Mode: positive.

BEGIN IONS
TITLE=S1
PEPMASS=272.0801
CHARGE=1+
75.044 11 C3H7O2+ (loss of C5H11NO5S)
83.013 10 C4H3O2+ (loss of C4H15NO5S)
87.044 7 C4H7O2+ (loss of C4H11NO5S)
96.081 3
114.091 3
115.039 100 C5H7O3+ (loss of C3H11NO4S)
129.055 10 C6H9O3+ (loss of C2H9NO4S)
177.022 49 C6H9O4S+ (loss of C2H9NO3)
195.032 61 C6H11O5S+ (loss of C2H7NO2)
205.016 2
209.048 29 C7H13O5S+ (loss of CH5NO2)
209.165 9
227.176 56
255.054 3
END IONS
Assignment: Likely formula C8H14O7S ([M+NH4]+, ion C8H18NO7S+). Retention 2.5 min.

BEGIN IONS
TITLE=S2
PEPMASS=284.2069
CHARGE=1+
75.044 28 C3H7O2+
87.044 19 C4H7O2+ (loss of C8H23NO4)
89.060 90 C4H9O2+ (loss of C8H21NO4)
103.039 65 C4H7O3+ (loss of C8H23NO3)
103.075 38 C5H11O2+ (loss of C7H19NO4)
121.086 100 C5H13O3+ (loss of C7H17NO3)
133.086 46 C6H13O3+ (loss of C6H17NO3)
135.102 12 C6H15O3+ (loss of C6H15NO3)
221.102 31
238.106 13
239.150 86 C10H23O6+ (loss of C2H7N)
266.103 23
266.176 31
267.134 17
END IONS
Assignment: Likely formula C12H26O6 ([M+NH4]+, ion C12H30NO6+). Retention 2.6 min.

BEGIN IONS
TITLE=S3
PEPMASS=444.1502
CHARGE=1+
111.044 20 C6H7O2+
114.092 31
299.092 25 C17H15O5+ (loss of C2H11NO6)
317.102 32 C17H17O6+ (loss of C2H9NO5)
345.097 47 C18H17O7+ (loss of CH9NO4)
345.135 24
363.109 59 C18H19O8+ (loss of CH7NO3)
373.089 29
373.132 27
381.120 36
391.103 72 C19H19O9+ (loss of 2 H2O + NH3)
391.141 31
409.112 100
427.125 42 C19H23O11+ (loss of NH3)
END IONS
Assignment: The ion is C19H26NO11+. Retention 2.6 min.

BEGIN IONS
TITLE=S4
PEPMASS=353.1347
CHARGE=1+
275.101 10 C11H17NO7+•
289.116 16 C12H19NO7+•
290.103 10 C15H16NO5+ (loss of CH5NO2)
291.134 11 C15H19N2O4+ (loss of CH2O3)
293.113 13 C14H17N2O5+ (loss of C2H4O2)
307.129 20 C15H19N2O5+ (loss of CH2O2)
317.111 18
318.099 13
321.108 14 C15H17N2O6+ (loss of CH4O)
335.124 67 C16H19N2O6+ (loss of H2O)
335.161 23
336.106 18
336.156 11
353.134 100 C16H21N2O7+ precursor
END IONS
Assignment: Ion formula probably C16H21N2O7+. Retention 2.6 min.

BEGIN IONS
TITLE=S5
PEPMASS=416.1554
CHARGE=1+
114.092 30
141.055 33 C7H9O3+
271.098 25 C16H15O4+ (loss of C2H11NO6)
289.109 32
299.093 25 C17H15O5+ (loss of CH11NO5)
317.103 55 C17H17O6+ (loss of CH9NO4)
335.114 67
345.098 33 C18H17O7+ (loss of H9NO3)
353.126 36
363.109 85 C18H19O8+ (loss of 2 H2O + NH3)
363.146 28
381.081 27
381.120 100
399.131 42
END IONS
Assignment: The ion is C18H26NO10+. Retention 2.6 min.

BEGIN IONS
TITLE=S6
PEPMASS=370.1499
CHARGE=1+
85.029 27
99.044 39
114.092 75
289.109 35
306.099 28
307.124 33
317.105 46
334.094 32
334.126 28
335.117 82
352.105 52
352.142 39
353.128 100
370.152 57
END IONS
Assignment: The ion is C17H24NO8+. Retention 2.7 min.

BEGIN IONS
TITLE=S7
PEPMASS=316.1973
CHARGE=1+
87.044 100 C4H7O2+
89.060 4
95.049 2
113.060 2
114.092 5
131.070 6 C6H11O3+ (loss of C6H19NO5)
157.086 2
175.097 24
235.097 2
263.092 3
263.150 5 C12H23O6+ (loss of 2 H2O + NH3)
281.103 4
298.129 1
299.114 3
END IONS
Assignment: Ion formula probably C12H30NO8+. Retention 2.7 min.

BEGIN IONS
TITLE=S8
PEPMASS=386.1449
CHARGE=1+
111.044 20 C6H7O2+
114.092 51
259.097 26 C15H15O4+ (loss of C2H9NO5)
287.092 36 C16H15O5+ (loss of CH9NO4)
287.128 27
305.103 59 C16H17O6+ (loss of CH7NO3)
315.087 20 C17H15O6+ (loss of H9NO3)
315.123 21
323.114 42
333.098 65 C17H17O7+ (loss of 2 H2O + NH3)
333.134 39
351.109 100
351.146 33
369.118 57 C17H21O9+ (loss of NH3)
END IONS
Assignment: The ion is C17H24NO9+. Retention 2.7 min.

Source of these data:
Source given for the study: environmental samples
Instrument: Q Exactive
Preparation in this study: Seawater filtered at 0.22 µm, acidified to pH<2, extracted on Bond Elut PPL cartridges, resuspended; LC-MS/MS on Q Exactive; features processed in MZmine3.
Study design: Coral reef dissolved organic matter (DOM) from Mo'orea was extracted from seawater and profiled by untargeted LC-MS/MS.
Setting: coral reef, Mo'orea
Method: Q Exactive LC-MS/MS, PPL extract
Material: seawater DOM (PPL extract)
Project: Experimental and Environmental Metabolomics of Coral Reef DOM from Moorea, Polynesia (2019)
